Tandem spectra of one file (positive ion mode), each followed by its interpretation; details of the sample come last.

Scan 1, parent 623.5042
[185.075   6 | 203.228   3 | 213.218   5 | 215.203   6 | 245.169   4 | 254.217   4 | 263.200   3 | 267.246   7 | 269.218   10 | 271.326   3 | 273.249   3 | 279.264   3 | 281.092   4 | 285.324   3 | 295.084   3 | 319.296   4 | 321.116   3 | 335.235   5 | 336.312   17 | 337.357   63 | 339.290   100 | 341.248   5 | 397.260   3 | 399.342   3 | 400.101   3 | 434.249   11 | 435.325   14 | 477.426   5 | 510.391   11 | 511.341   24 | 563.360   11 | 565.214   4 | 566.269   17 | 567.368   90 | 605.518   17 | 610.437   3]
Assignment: Tentative composition C41H67O4+. RT 36.3 min.

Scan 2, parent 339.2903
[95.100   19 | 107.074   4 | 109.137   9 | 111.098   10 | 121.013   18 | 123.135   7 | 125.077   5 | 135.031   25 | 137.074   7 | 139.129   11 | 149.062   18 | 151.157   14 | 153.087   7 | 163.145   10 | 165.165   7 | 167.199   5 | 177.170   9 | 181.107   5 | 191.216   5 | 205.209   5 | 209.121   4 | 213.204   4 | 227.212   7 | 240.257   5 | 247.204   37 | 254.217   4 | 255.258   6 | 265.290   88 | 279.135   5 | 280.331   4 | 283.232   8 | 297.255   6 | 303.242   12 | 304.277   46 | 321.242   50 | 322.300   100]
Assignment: Composition C21H39O3+; not identified further. This scan alone may not settle the call. RT 36.4 min.

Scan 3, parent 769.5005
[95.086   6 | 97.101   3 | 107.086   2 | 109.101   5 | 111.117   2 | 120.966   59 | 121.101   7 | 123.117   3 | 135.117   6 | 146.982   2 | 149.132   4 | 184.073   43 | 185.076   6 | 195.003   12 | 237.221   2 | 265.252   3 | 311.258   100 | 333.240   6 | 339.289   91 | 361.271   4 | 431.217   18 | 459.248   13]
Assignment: Low-mass fragments fit 135.117 C10H15+, 121.101 C9H13+, 95.086 C7H11+. RT 36.4 min.

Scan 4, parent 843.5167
[91.054   2 | 93.070   2 | 95.086   3 | 109.101   3 | 119.086   2 | 120.966   58 | 121.101   3 | 135.116   2 | 176.992   4 | 184.073   12 C9H12O4+• | 195.002   11 C3H9NaO6P+ | 265.253   2 | 283.019   11 C6H13NaO9P+ | 337.273   3 | 339.289   100 C21H39O3+ | 361.271   8 C21H38NaO3+ | 385.274   63 C25H37O3+ | 407.256   83 | 409.273   3 | 425.265   4 | 459.248   43 C21H41NaO7P+ | 487.218   5 | 505.232   67 C25H39NaO7P+ | 507.249   4]
Assignment: Likely formula C46H77O10P ([M+Na]+, ion C46H77NaO10P+). (p = 0.87). RT 36.4 min.

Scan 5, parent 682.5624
[252.269   11 C17H34N+ | 253.272   7 | 256.263   3 | 264.268   100 C18H34N+ | 265.272   76 | 282.279   11 C18H36NO+ | 283.282   7 | 491.501   3 | 503.502   5 | 505.516   6 | 521.511   6]
Assignment: Probably HexCer 34:1;O2, C40H77NO8, as [M+H-H2O]+. This scan alone may not settle the call. (p = 0.75). RT 36.5 min.

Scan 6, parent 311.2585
[91.054   4 C7H7+ | 93.070   17 C7H9+ | 95.086   43 C7H11+ | 97.065   9 C6H9O+ | 97.101   39 C7H13+ | 99.080   5 C6H11O+ | 107.086   20 C8H11+ | 109.101   29 C8H13+ | 111.081   9 C7H11O+ | 111.117   14 C8H15+ | 121.101   53 C9H13+ | 123.117   21 C9H15+ | 125.096   9 C8H13O+ | 135.117   42 C10H15+ | 137.133   14 C10H17+ | 139.112   7 C9H15O+ | 149.132   20 C11H17+ | 151.148   4 C11H19+ | 153.127   3 | 155.143   3 | 163.148   11 C12H19+ | 177.163   5 C13H21+ | 217.040   5 | 218.143   3 | 219.210   9 C16H27+ loss of C3H8O3 | 233.036   6 | 233.071   3 | 235.052   76 | 236.055   6 | 237.114   2 | 237.222   6 C16H29O+ loss of C3H6O2 | 252.205   4 | 253.225   3 | 253.893   3 | 294.145   3 | 311.259   100 C19H35O3+ (precursor)]
Assignment: Composition C19H35O3+; not identified further. (p = 1.00). RT 36.6 min.

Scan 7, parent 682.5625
[264.189   63 C20H24+• | 502.503   100 | 504.527   12 | 520.507   39 C34H66NO2+]
Assignment: Tentative composition C40H76NO7+. (p = 0.80). RT 36.7 min.

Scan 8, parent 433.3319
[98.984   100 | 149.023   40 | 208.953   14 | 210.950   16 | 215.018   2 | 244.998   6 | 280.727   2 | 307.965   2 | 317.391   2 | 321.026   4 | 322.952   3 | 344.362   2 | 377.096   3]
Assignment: Tentative composition C27H45O4+. Another ion of the same compound would help confirm this. Much of the strong signal is not assigned to this ion. RT 36.9 min.

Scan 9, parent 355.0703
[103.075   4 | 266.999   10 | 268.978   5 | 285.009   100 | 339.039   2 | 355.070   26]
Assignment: Reads as siloxane background ion. (p = 0.95). RT 37.2 min.

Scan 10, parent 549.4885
[93.971   2 | 95.086   58 C7H11+ | 95.986   1 | 97.101   21 C7H13+ | 107.086   4 C8H11+ | 109.101   38 C8H13+ | 111.117   14 C8H15+ | 115.052   2 | 121.101   17 C9H13+ | 123.117   23 C9H15+ | 135.117   21 C10H15+ | 137.132   9 C10H17+ | 149.132   11 C11H17+ | 151.148   5 C11H19+ | 163.148   3 C12H19+ | 165.164   2 | 189.242   2 | 190.795   2 | 210.185   6 | 211.205   15 C14H27O+ | 227.208   3 | 239.238   3 C16H31O+ | 241.001   2 | 247.241   6 C18H31+ | 265.252   14 C18H33O+ | 270.030   2 | 288.086   2 | 289.204   2 | 294.340   2 | 344.100   2 | 347.882   2 | 375.311   2 | 395.245   2 | 434.362   4 | 493.252   4 | 549.488   100 C35H65O4+ (precursor)]
Assignment: Likely formula C35H66O5 ([M+H-H2O]+, ion C35H65O4+). Likely class: Glycerolipids. (p = 0.88). RT 37.2 min.

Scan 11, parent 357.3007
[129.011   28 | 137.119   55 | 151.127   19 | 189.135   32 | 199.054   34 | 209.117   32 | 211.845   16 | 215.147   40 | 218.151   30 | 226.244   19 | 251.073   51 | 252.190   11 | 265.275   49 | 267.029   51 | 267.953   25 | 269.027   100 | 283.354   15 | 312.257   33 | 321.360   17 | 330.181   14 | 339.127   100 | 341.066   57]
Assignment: Tentative composition C21H41O4+. This scan alone may not settle the call. RT 37.6 min.

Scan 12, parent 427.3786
[101.060   72 C5H9O2+ | 106.861   3 | 111.044   100 C6H7O2+ | 129.055   44 C6H9O3+ | 147.066   6 C6H11O4+ | 149.096   3 | 165.091   24 C10H13O2+ | 177.089   3 | 197.193   3 | 203.106   17 | 213.006   5 | 214.985   4 | 229.002   8 | 277.988   3 | 318.041   4]
Assignment: Likely formula C26H50O4 ([M+H]+, ion C26H51O4+). Likely class: Fatty Acyls. (p = 0.96). RT 37.6 min.
Candidates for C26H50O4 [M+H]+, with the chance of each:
bis(8-methylnonyl) hexanedioate, CC(C)CCCCCCCOC(=O)CCCCC(=O)OCCCCCCCC(C)C 21%
didecyl hexanedioate, CCCCCCCCCCOC(=O)CCCCC(=O)OCCCCCCCCCC 8%
bis(5-methyl-2-propan-2-ylhexyl) hexanedioate, CC(C)CCC(COC(=O)CCCCC(=O)OCC(CCC(C)C)C(C)C)C(C)C 3%
not listed 68%

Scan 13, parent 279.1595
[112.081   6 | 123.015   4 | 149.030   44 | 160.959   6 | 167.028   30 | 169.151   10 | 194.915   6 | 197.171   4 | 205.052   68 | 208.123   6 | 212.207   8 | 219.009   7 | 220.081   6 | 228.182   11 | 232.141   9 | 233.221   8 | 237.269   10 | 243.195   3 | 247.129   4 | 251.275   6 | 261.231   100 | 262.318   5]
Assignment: Composition C16H23O4+; not identified further. This scan alone may not settle the call. Much of the strong signal is not assigned to this ion. RT 37.7 min.

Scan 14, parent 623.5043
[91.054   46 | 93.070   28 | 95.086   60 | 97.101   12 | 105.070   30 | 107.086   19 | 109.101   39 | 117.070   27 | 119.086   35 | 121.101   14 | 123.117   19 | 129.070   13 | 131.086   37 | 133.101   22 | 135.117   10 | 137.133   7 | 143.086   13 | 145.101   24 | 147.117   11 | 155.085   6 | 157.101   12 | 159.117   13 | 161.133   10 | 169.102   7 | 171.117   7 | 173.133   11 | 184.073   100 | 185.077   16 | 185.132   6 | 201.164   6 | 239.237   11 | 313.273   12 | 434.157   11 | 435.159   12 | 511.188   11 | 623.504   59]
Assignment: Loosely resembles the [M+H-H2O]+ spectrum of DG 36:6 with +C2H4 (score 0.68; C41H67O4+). Ranked ion formulas (unconfirmed): C41H67O4+ (96% of fragment height). Under C41H67O4+: fragment formulas: 313.273 C19H37O3+, 239.237 C16H31O+, 201.164 C15H21+, 185.132 C14H17+, 173.133 C13H17+, 171.117 C13H15+, 169.102 C13H13+, 161.133 C12H17+, 159.117 C12H15+, 157.101 C12H13+, 155.085 C12H11+, 147.117 C11H15+, 145.101 C11H13+, 143.086 C11H11+, 137.133 C10H17+, 135.117 C10H15+, 133.101 C10H13+, 131.086 C10H11+, 129.070 C10H9+, 123.117 C9H15+, 121.101 C9H13+, 119.086 C9H11+, 117.070 C9H9+, 109.101 C8H13+, 107.086 C8H11+, 105.070 C8H9+, 97.101 C7H13+, 95.086 C7H11+, 93.070 C7H9+, 91.054 C7H7+. RT 37.8 min.

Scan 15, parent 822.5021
[152.007   1 | 164.007   9 C4H3N3NaO3+ | 184.073   5 C10H11NNaO+ | 219.174   20 C15H23O+ | 241.156   4 C15H22NaO+ | 245.151   4 C14H22NaO2+ | 256.167   1 | 257.151   1 | 270.183   3 | 282.146   5 | 325.152   9 C17H22N2NaO3+ | 327.168   2 C17H24N2NaO3+ | 330.106   1 | 368.158   33 C18H23N3NaO4+ | 370.174   4 C18H25N3NaO4+ | 382.174   6 C19H25N3NaO4+ | 386.168   19 C18H25N3NaO5+ | 548.272   2 C29H39N3NaO6+ | 586.325   40 C33H45N3NaO5+ | 588.339   2 C33H47N3NaO5+ | 601.348   7 C36H50NaO6+ | 604.336   16 | 765.432   3 | 766.440   7 C44H61N3NaO7+ loss of C4H8 | 822.502   100 C48H69N3NaO7+ (precursor)]
Assignment: Likely formula C48H69N3O7 ([M+Na]+, ion C48H69N3NaO7+). (p = 0.89). RT 38.0 min.
Candidates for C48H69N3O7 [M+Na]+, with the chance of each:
CC(C)(C)c1cc(Cn2c(=O)n(Cc3cc(C(C)(C)C)c(O)c(C(C)(C)C)c3)c(=O)n(Cc3cc(C(C)(C)C)c(O)c(C(C)(C)CO)c3)c2=O)cc(C(C)(C)C)c1O (in silico) 7%
CC(C)(C)c1cc(Cn2c(=O)n(Cc3cc(C(C)(C)C)c(O)c(C(C)(C)C)c3)c(=O)n(C(O)c3cc(C(C)(C)C)c(O)c(C(C)(C)C)c3)c2=O)cc(C(C)(C)C)c1O (in silico) 4%
CC(C)(C)c1cc(Cn2c(=O)n(Cc3cc(C(C)(C)C)c(O)c(C(C)(C)C)c3)c(=O)n(Cc3cc(C(C)(C)C)c(O)c(C(C)(C)C)c3O)c2=O)cc(C(C)(C)C)c1O (in silico) 4%
not listed 85%

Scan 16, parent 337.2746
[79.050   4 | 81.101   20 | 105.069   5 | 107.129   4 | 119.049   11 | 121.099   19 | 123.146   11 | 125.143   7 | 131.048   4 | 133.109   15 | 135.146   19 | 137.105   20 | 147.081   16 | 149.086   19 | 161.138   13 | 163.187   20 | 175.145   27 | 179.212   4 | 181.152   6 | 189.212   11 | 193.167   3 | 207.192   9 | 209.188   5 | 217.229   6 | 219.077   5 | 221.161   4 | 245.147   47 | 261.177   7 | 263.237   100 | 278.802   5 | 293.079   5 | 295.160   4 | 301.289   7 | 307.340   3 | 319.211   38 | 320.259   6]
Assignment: Composition C21H37O3+; not identified further. RT 38.5 min.

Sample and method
Organism: Homo sapiens
Mass spectrometer: LTQ Orbitrap Velos
Treatment: mock infection
Material: cultured lung cells, lipid extract
Strain: Calu-3
Time: 12 h
Method: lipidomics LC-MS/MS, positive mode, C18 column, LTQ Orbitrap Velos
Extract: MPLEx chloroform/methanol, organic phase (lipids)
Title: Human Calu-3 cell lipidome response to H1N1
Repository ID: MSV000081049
